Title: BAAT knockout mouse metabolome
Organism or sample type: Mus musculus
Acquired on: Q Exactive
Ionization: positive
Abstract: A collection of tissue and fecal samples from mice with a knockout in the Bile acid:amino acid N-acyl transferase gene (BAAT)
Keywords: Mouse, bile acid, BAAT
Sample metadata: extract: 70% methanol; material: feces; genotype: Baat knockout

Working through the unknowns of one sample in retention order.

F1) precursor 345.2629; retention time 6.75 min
55.0544 / 0.169 C4H7+; 67.0544 / 0.379 C5H7+; 69.0700 / 0.180 C5H9+; 79.0541 / 0.231 C6H7+; 81.0698 / 0.374 C6H9+; 83.0854 / 0.108 C6H11+; 91.0635 / 0.111; 93.0698 / 0.417 C7H9+; 95.0855 / 0.299 C7H11+; 97.1012 / 0.073 C7H13+; 105.0699 / 0.099 C8H9+; 107.0858 / 0.159 C8H11+; 109.1012 / 0.129 C8H13+; 119.0858 / 0.094 C9H11+; 121.1011 / 0.419; 133.1012 / 0.095 C10H13+; 135.1167 / 0.280 C10H15+; 147.1175 / 0.073 C11H15+; 149.1324 / 0.115 C11H17+; 151.1113 / 0.065 C10H15O+; 159.1160 / 0.055 C12H15+; 163.1116 / 0.073 C11H15O+; 241.1941 / 0.054 C18H25+; 259.2056 / 0.077 C18H27O+ (CH10O4 lost); 277.2161 / 1.000 C18H29O2+ (CH8O3 lost); 291.2318 / 0.054 C19H31O2+ (3 H2O lost); 295.2245 / 0.059; 309.2420 / 0.778 C19H33O3+ (2 H2O lost)
What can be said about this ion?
Tentatively the lipid FA 18:1;O3 methyl ester (C19H36O5, [M+H]+). Confidence 0.52.

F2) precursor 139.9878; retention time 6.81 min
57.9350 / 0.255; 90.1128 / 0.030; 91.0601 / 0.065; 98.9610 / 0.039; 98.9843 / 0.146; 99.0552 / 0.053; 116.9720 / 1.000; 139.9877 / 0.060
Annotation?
Likely inorganic or metal-containing ion. This scan alone may not settle the call. Confidence 0.78.

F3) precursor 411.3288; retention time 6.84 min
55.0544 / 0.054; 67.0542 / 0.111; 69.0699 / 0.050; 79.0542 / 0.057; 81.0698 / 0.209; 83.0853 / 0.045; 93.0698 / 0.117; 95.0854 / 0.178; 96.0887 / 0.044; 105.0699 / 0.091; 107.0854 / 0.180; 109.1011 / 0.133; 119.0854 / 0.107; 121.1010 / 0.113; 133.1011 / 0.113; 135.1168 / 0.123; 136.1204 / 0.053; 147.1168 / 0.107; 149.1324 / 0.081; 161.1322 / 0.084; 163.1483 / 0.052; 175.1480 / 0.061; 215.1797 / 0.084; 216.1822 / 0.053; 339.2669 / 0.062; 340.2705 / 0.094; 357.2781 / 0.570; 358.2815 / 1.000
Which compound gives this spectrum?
By mass alone: 163.1483 C12H19+, 161.1322 C12H17+, 149.1324 C11H17+, 147.1168 C11H15+, 135.1168 C10H15+, 133.1011 C10H13+, 119.0854 C9H11+, 109.1011 C8H13+, 107.0854 C8H11+, 105.0699 C8H9+, 95.0854 C7H11+, 93.0698 C7H9+, 81.0698 C6H9+, 79.0542 C6H7+, 69.0699 C5H9+, 67.0542 C5H7+, 55.0544 C4H7+.

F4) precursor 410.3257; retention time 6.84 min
67.0543 / 0.046 C5H7+; 79.0540 / 0.032; 81.0698 / 0.120 C6H9+; 83.0856 / 0.034; 93.0698 / 0.075 C7H9+; 95.0855 / 0.123 C7H11+; 105.0698 / 0.066 C8H9+; 107.0855 / 0.103 C8H11+; 109.1012 / 0.091 C8H13+; 119.0854 / 0.070 C9H11+; 121.1011 / 0.085; 133.1011 / 0.063 C10H13+; 135.1169 / 0.106 C10H15+; 147.1166 / 0.066 C11H15+; 149.1325 / 0.073 C11H17+; 159.1164 / 0.033; 161.1325 / 0.071 C12H17+; 163.1483 / 0.039; 175.1483 / 0.057 C13H19+; 195.1375 / 0.050 C12H19O2+; 201.1642 / 0.042 C15H21+; 215.1797 / 0.094 C16H23+; 243.2104 / 0.033; 247.1694 / 0.046; 321.2563 / 0.053 C24H33+ (H11NO4 lost); 339.2686 / 0.104 C24H35O+ (H9NO3 lost); 357.2782 / 1.000 C24H37O2+ (2 H2O + NH3 lost); 375.2857 / 0.034
What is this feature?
[M+NH4]+ of C24H40O4; probably Deoxycholic acid, CC(CCC(=O)O)C1CCC2C3CCC4CC(O)CCC4(C)C3CC(O)C12C or a near isomer. Likely class: Steroids and steroid derivatives. Confidence 0.83.
Candidates for C24H40O4 [M+NH4]+, with the chance of each: Deoxycholic acid, CC(CCC(=O)O)C1CCC2C3CCC4CC(O)CCC4(C)C3CC(O)C12C 0.40 | Hyodeoxycholic acid, CC(CCC(=O)O)C1CCC2C3CC(O)C4CC(O)CCC4(C)C3CCC12C 0.08 | ChenoDeoxyCholic acid, CC(CCC(=O)O)C1CCC2C3C(O)CC4CC(O)CCC4(C)C3CCC12C 0.08 | CC(CCC(=O)O)C1CCC2C3CCC4CC(O)CCC4(C)C3C(O)CC12C 0.04 | 11beta,12beta-Dihydroxy-5beta-cholan-24-oic Acid, CC(CCC(=O)O)C1CCC2C3CCC4CCCCC4(C)C3C(O)C(O)C12C 0.04 | other 0.36

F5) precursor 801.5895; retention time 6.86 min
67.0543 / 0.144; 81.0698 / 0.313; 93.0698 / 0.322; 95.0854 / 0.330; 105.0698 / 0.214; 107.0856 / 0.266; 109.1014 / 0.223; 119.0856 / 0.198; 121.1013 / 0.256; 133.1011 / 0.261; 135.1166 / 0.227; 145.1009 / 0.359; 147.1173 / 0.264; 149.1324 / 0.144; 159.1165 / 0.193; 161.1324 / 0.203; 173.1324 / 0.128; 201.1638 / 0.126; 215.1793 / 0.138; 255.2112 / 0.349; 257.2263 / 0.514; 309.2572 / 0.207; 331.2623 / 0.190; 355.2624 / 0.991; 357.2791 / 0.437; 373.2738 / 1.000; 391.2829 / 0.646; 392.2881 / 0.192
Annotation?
By mass alone: 173.1324 C13H17+, 161.1324 C12H17+, 159.1165 C12H15+, 149.1324 C11H17+, 147.1173 C11H15+, 145.1009 C11H13+, 135.1166 C10H15+, 133.1011 C10H13+, 119.0856 C9H11+, 109.1014 C8H13+, 107.0856 C8H11+, 105.0698 C8H9+, 95.0854 C7H11+, 93.0698 C7H9+, 81.0698 C6H9+, 67.0543 C5H7+.

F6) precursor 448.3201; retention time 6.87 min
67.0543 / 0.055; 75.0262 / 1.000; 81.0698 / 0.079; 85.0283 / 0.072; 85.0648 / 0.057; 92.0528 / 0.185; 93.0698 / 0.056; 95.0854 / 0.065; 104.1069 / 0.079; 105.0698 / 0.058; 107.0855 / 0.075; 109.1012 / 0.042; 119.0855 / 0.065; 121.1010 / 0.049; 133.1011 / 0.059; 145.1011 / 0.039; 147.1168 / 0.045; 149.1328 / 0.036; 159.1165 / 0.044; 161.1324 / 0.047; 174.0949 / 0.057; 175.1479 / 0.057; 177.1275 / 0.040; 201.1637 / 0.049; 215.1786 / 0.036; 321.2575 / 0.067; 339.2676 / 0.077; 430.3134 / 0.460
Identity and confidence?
By mass alone: 133.1011 C10H13+, 119.0855 C9H11+, 107.0855 C8H11+, 105.0698 C8H9+, 104.1069 C5H14NO+, 95.0854 C7H11+, 93.0698 C7H9+, 85.0648 C5H9O+, 85.0283 C4H5O2+, 81.0698 C6H9+, 67.0543 C5H7+.

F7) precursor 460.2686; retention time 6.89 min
55.0545 / 0.020; 57.0337 / 0.011; 69.0335 / 0.044 C4H5O+; 75.0261 / 0.012; 79.0542 / 0.015; 81.0333 / 0.010; 81.0697 / 0.012; 83.0491 / 0.018; 85.0283 / 0.015; 91.0600 / 0.013; 91.0654 / 0.012; 93.0700 / 0.015; 95.0491 / 0.010; 105.0697 / 0.016; 107.0854 / 0.131 C8H11+; 111.0439 / 0.019; 117.0700 / 0.012; 119.0855 / 1.000 C9H11+; 129.0544 / 0.019; 133.0646 / 0.062 C9H9O+; 135.0802 / 0.198 C9H11O+; 149.0961 / 0.034; 165.0910 / 0.010; 281.1397 / 0.030; 415.2112 / 0.071 C24H31O6+ (C2H7N lost); 460.2656 / 0.011 C26H38NO6+ precursor
Which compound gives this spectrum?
Tentative composition C26H38NO6+. This scan alone may not settle the call. Confidence 0.69.

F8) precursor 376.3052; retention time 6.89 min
55.0544 / 0.321 C4H7+; 67.0543 / 0.963 C5H7+; 69.0699 / 0.141 C5H9+; 71.0491 / 0.874 C4H7O+; 71.0856 / 0.214 C5H11+; 79.0541 / 0.167 C6H7+; 81.0698 / 0.532 C6H9+; 83.0856 / 0.216 C6H11+; 93.0697 / 0.230 C7H9+; 95.0855 / 0.254 C7H11+; 97.1010 / 0.264 C7H13+; 99.0803 / 0.184 C6H11O+; 107.0854 / 0.215 C8H11+; 109.1011 / 0.815 C8H13+; 119.0855 / 0.146 C9H11+; 121.1013 / 0.120; 125.0961 / 0.320 C8H13O+; 135.1167 / 0.177 C10H15+; 149.1323 / 0.133 C11H17+; 155.1068 / 0.167 C9H15O2+; 155.1425 / 0.278 C10H19O+; 173.1173 / 1.000 C9H17O3+; 177.1271 / 0.120 C12H17O+; 187.1329 / 0.965 C10H19O3+; 203.1279 / 0.375 C10H19O4+; 241.1783 / 0.286; 277.2159 / 0.313 C18H29O2+ (C2H13NO3 lost); 309.2411 / 0.127 C19H33O3+ (CH9NO2 lost)
Best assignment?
Likely formula C20H38O5 ([M+NH4]+, ion C20H42NO5+). Likely class: Fatty Acyls. Confidence 0.90.

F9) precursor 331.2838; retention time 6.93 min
55.0544 / 0.726 C4H7+; 57.0700 / 0.216 C4H9+; 67.0542 / 0.548 C5H7+; 69.0699 / 1.000 C5H9+; 79.0541 / 0.219 C6H7+; 81.0698 / 0.946 C6H9+; 83.0854 / 0.740 C6H11+; 93.0698 / 0.310 C7H9+; 95.0854 / 0.797 C7H11+; 97.0644 / 0.139 C6H9O+; 97.1011 / 0.569 C7H13+; 105.0699 / 0.149 C8H9+; 107.0854 / 0.306 C8H11+; 109.1011 / 0.408 C8H13+; 111.1167 / 0.302 C8H15+; 119.0853 / 0.173 C9H11+; 121.1011 / 0.327; 123.1168 / 0.161 C9H15+; 133.1009 / 0.182 C10H13+; 135.1167 / 0.206 C10H15+; 147.1168 / 0.161 C11H15+; 149.1324 / 0.243 C11H17+; 161.1324 / 0.123 C12H17+; 163.1477 / 0.160 C12H19+; 245.2262 / 0.353 C18H29+ (CH10O4 lost); 263.2365 / 0.497 C18H31O+ (CH8O3 lost); 281.2470 / 0.300 C18H33O2+ (CH6O2 lost); 313.2730 / 0.150 C19H37O3+ (H2O lost)
Annotation?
Tentatively methyl 10,18-dihydroxyoctadecanoate, COC(=O)CCCCCCCCC(O)CCCCCCCCO or a related isomer (C19H38O4, [M+H]+). Likely class: Fatty Acyls. Confidence 0.51.
Candidates for C19H38O4 [M+H]+, with the chance of each: methyl 9,18-dihydroxyoctadecanoate, COC(=O)CCCCCCCC(O)CCCCCCCCCO 0.18 | methyl 10,18-dihydroxyoctadecanoate, COC(=O)CCCCCCCCC(O)CCCCCCCCO 0.16 | methyl 9,10-dihydroxyoctadecanoate, CCCCCCCCC(O)C(O)CCCCCCCC(=O)OC 0.04 | other 0.62

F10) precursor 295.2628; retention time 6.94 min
55.0545 / 0.759 C4H7+; 57.0700 / 0.215 C4H9+; 67.0543 / 0.561 C5H7+; 69.0699 / 1.000 C5H9+; 71.0855 / 0.158 C5H11+; 79.0541 / 0.300 C6H7+; 81.0698 / 0.801 C6H9+; 83.0854 / 0.751 C6H11+; 93.0698 / 0.378 C7H9+; 95.0854 / 0.747 C7H11+; 97.0648 / 0.172 C6H9O+; 97.1011 / 0.562 C7H13+; 105.0698 / 0.159 C8H9+; 107.0855 / 0.318 C8H11+; 109.1011 / 0.445 C8H13+; 111.1168 / 0.202 C8H15+; 119.0855 / 0.179 C9H11+; 121.1011 / 0.306; 123.1168 / 0.202 C9H15+; 133.1011 / 0.251 C10H13+; 135.1168 / 0.251 C10H15+; 147.1166 / 0.208 C11H15+; 149.1322 / 0.271 C11H17+; 161.1324 / 0.140 C12H17+; 163.1482 / 0.180 C12H19+; 245.2259 / 0.445 C18H29+ (CH6O2 lost); 263.2368 / 0.496 C18H31O+ (CH4O lost); 277.2159 / 0.194
What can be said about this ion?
Tentatively the lipid FA 18:1;O methyl ester (C19H36O3, [M+H-H2O]+). Confidence 0.66.

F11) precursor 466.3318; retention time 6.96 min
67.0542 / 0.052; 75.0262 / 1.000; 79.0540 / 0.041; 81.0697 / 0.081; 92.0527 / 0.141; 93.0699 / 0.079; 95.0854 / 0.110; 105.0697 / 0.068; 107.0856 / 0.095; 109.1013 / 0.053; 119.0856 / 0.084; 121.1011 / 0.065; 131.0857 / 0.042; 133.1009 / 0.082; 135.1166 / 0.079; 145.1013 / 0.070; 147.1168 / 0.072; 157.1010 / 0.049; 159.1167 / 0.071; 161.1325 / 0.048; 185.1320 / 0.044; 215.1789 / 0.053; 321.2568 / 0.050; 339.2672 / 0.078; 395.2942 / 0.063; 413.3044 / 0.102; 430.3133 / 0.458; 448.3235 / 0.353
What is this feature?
By mass alone: 159.1167 C12H15+, 147.1168 C11H15+, 145.1013 C11H13+, 135.1166 C10H15+, 133.1009 C10H13+, 119.0856 C9H11+, 109.1013 C8H13+, 107.0856 C8H11+, 105.0697 C8H9+, 95.0854 C7H11+, 93.0699 C7H9+, 81.0697 C6H9+, 67.0542 C5H7+.

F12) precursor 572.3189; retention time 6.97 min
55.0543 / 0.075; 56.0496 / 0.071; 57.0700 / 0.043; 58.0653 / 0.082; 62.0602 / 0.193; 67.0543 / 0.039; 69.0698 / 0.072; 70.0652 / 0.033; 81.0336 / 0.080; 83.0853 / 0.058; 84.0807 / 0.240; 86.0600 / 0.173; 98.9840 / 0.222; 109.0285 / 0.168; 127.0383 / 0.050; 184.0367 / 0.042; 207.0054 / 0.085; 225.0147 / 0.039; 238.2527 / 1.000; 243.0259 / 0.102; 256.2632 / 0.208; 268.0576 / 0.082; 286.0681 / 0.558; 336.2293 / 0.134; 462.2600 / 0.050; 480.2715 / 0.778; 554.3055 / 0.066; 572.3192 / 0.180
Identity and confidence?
Formula candidates: C25H51NO11P+ (score 0.70, explains 97%); C30H47NNaO8+ (score 0.27, explains 97%). If right, neutral C25H50NO11P, [M+H]+. Under C25H51NO11P+: main product ions: 480.2715 C22H43NO8P+, 462.2600 C22H41NO7P+, 336.2293 C16H35NO4P+, 286.0681 C8H17NO8P+, 268.0576 C8H15NO7P+, 256.2632 C16H34NO+, 243.0259 C6H12O8P+, 238.2527 C16H32N+, 207.0054 C6H8O6P+, 184.0367 C4H11NO5P+, 127.0383 C6H7O3+, 109.0285 C6H5O2+, 98.9840 H4O4P+, 86.0600 C4H8NO+, 84.0807 C5H10N+, 83.0853 C6H11+, 81.0336 C5H5O+, 69.0698 C5H9+, 62.0602 C2H8NO+, 58.0653 C3H8N+, 57.0700 C4H9+, 56.0496 C3H6N+, 55.0543 C4H7+.

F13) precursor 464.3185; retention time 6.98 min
75.0262 / 1.000 C3H7S+; 81.0698 / 0.089 C6H9+; 92.0528 / 0.192 C3H10NS+; 93.0696 / 0.071 C7H9+; 95.0854 / 0.054 C7H11+; 105.0695 / 0.077 C8H9+; 107.0857 / 0.084 C8H11+; 109.1015 / 0.041 C8H13+; 119.0856 / 0.072 C9H11+; 121.1010 / 0.054; 131.0857 / 0.044 C10H11+; 133.1012 / 0.050 C10H13+; 145.1013 / 0.088 C11H13+; 147.1171 / 0.077 C11H15+; 149.0960 / 0.056 C10H13O+; 157.1013 / 0.048 C12H13+; 159.1161 / 0.064 C12H15+; 173.1322 / 0.039; 174.0945 / 0.038; 185.1326 / 0.037; 199.1476 / 0.051 C15H19+; 213.1636 / 0.058 C16H21+; 319.2416 / 0.068 C24H31+; 337.2515 / 0.125 C24H33O+; 398.3037 / 0.047 C26H40NO2+ (CH6OS lost); 428.2968 / 0.217 C27H42NOS+ (2 H2O lost); 446.3077 / 0.646 C27H44NO2S+ (H2O lost); 464.3190 / 0.156 C27H46NO3S+ precursor
Identity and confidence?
[M+H-H2O]+ of C27H47NO4S; best candidate, uncertain: CSCCNC(=O)CCC(C)C1CCC2C3C(O)CC4CC(O)CCC4(C)C3CC(O)C12C. Likely class: Steroids and steroid derivatives. Confidence 0.59.
Candidates for C27H47NO4S [M+H-H2O]+, with the chance of each: CSCCNC(=O)CCC(C)C1CCC2C3C(O)CC4CC(O)CCC4(C)C3CC(O)C12C 0.59 | CSCCNC(=O)CCC(C)C1CCC2C3C(O)C(O)C4CC(O)CCC4(C)C3CCC12C 0.09 | other 0.32

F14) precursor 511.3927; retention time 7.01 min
67.0543 / 0.072 C5H7+; 69.0700 / 0.065 C5H9+; 75.0263 / 0.695 C3H7S+; 81.0698 / 0.115 C6H9+; 91.0600 / 0.063; 92.0526 / 0.139 C3H10NS+; 95.0854 / 0.129 C7H11+; 105.0698 / 0.071 C8H9+; 107.0855 / 0.120 C8H11+; 109.1011 / 0.077 C8H13+; 119.0854 / 0.090 C9H11+; 121.1014 / 0.080; 133.1013 / 0.052 C10H13+; 135.1169 / 0.074 C10H15+; 145.1008 / 0.075 C11H13+; 149.1318 / 0.058 C11H17+; 159.1168 / 0.116 C12H15+; 171.1167 / 0.052 C13H15+; 174.0943 / 0.081 C8H16NOS+; 185.1327 / 0.077 C14H17+; 211.1471 / 0.072 C16H19+; 321.2552 / 0.073; 339.2687 / 0.079; 404.1233 / 0.058; 427.9789 / 0.053; 430.3135 / 1.000 C27H44NOS+ (C2H11NO2 lost); 448.3244 / 0.445 C27H46NO2S+ (C2H9NO lost); 466.3321 / 0.222
What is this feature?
Tentative composition C29H55N2O3S+. Likely class: Steroids and steroid derivatives. Confidence 0.66.

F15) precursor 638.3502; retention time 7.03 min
93.0699 / 0.109 C7H9+; 95.0854 / 0.079 C7H11+; 98.0599 / 0.135 C5H8NO+; 105.0699 / 0.135 C8H9+; 107.0853 / 0.099 C8H11+; 119.0856 / 0.155 C9H11+; 133.1011 / 0.078 C10H13+; 143.0853 / 0.095 C11H11+; 145.1013 / 0.104 C11H13+; 157.1012 / 0.099 C12H13+; 171.1166 / 0.069 C13H15+; 173.0594 / 0.128 C11H9O2+; 198.0675 / 0.099; 199.1481 / 0.109 C15H19+; 209.1311 / 0.144; 213.0364 / 0.067 C13H9OS+; 213.1636 / 0.082 C16H21+; 216.0236 / 0.066; 227.1430 / 0.080 C16H19O+; 231.0473 / 0.952 C13H11O2S+; 248.0739 / 0.429 C13H14NO2S+; 319.2428 / 0.143 C24H31+; 330.1165 / 0.089 C18H20NO3S+; 337.2519 / 0.230 C24H33O+; 380.2923 / 0.114 C23H40O4+•; 412.2677 / 0.071; 584.3190 / 1.000 C37H46NO3S+ (3 H2O lost); 602.3278 / 0.134 C37H48NO4S+ (2 H2O lost)
Which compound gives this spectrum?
Likely formula C37H51NO6S ([M+H]+, ion C37H52NO6S+). Confidence 0.87.
Candidates for C37H51NO6S [M+H]+, with the chance of each: CC1=C(SCCNC(=O)CCC(C)C2CCC3C4C(O)CC5CC(O)CCC5(C)C4CC(O)C23C)C(=O)c2ccccc2C1=O (in silico) 0.15 | other 0.85

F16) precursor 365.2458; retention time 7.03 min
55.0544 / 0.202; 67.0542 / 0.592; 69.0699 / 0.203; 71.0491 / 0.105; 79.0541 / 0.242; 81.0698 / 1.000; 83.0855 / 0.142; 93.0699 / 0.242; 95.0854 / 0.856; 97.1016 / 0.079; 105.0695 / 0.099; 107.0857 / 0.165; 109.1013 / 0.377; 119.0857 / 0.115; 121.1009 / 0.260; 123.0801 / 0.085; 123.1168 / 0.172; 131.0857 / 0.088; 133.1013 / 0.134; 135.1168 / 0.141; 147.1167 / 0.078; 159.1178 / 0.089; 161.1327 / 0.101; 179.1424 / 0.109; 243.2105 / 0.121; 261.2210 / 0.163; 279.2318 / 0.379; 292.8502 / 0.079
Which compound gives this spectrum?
By mass alone: 161.1327 C12H17+, 147.1167 C11H15+, 135.1168 C10H15+, 133.1013 C10H13+, 131.0857 C10H11+, 123.1168 C9H15+, 123.0801 C8H11O+, 119.0857 C9H11+, 109.1013 C8H13+, 107.0857 C8H11+, 105.0695 C8H9+, 97.1016 C7H13+, 95.0854 C7H11+, 93.0699 C7H9+, 83.0855 C6H11+, 81.0698 C6H9+, 79.0541 C6H7+, 71.0491 C4H7O+, 69.0699 C5H9+, 67.0542 C5H7+, 55.0544 C4H7+.

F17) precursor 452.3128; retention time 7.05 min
53.9592 / 0.011; 55.0544 / 0.021; 56.0496 / 0.016; 57.0336 / 0.030; 57.0700 / 0.022; 58.0650 / 0.015; 60.0809 / 0.192 C3H10N+; 67.0543 / 0.019; 69.0698 / 0.036; 71.0729 / 0.135; 81.0701 / 0.021; 83.0853 / 0.024; 86.0963 / 0.825 C5H12N+; 89.0592 / 0.016; 95.0854 / 0.023; 97.1016 / 0.013; 98.9842 / 0.075 H4O4P+; 104.1069 / 0.938 C5H14NO+; 124.9998 / 0.603 C2H6O4P+; 143.0100 / 0.013; 165.9732 / 0.013; 181.0260 / 0.150 C5H10O5P+; 184.0733 / 0.408 C5H15NO4P+; 240.0992 / 0.074 C8H19NO5P+; 311.2582 / 0.055 C19H35O3+; 452.3130 / 1.000 C22H47NO6P+ precursor
Best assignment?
Likely formula C22H46NO6P ([M+H]+, ion C22H47NO6P+). Likely class: Glycerophospholipids. Confidence 0.98.

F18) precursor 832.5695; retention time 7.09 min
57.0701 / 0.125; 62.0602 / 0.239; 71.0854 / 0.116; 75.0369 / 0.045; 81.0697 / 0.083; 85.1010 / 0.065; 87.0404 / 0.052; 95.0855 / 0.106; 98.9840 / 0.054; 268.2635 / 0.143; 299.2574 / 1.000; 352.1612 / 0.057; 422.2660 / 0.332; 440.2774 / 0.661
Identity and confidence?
By mass alone: 95.0855 C7H11+, 85.1010 C6H13+, 81.0697 C6H9+, 71.0854 C5H11+, 62.0602 C2H8NO+, 57.0701 C4H9+.

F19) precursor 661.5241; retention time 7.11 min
55.0545 / 0.178 C4H7+; 67.0543 / 0.507 C5H7+; 69.0699 / 0.162 C5H9+; 71.0492 / 0.058 C4H7O+; 79.0542 / 0.156 C6H7+; 81.0699 / 0.683 C6H9+; 83.0855 / 0.114 C6H11+; 93.0699 / 0.183 C7H9+; 95.0855 / 0.620 C7H11+; 97.0648 / 0.059 C6H9O+; 97.1013 / 0.093 C7H13+; 105.0700 / 0.057 C8H9+; 107.0854 / 0.170 C8H11+; 109.1012 / 0.340 C8H13+; 119.0856 / 0.099 C9H11+; 121.1012 / 0.165; 123.1169 / 0.167 C9H15+; 133.1012 / 0.067 C10H13+; 135.1167 / 0.150 C10H15+; 137.1326 / 0.076 C10H17+; 147.1167 / 0.076 C11H15+; 149.1324 / 0.058 C11H17+; 243.2113 / 0.084 C18H27+; 261.2209 / 0.199 C18H29O+; 279.2318 / 1.000 C18H31O2+; 297.2421 / 0.568 C18H33O3+; 311.2580 / 0.125 C19H35O3+; 329.2683 / 0.159 C19H37O4+
Which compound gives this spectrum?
Tentative composition C37H73O9+. Another ion of the same compound would help confirm this. Confidence 0.87.
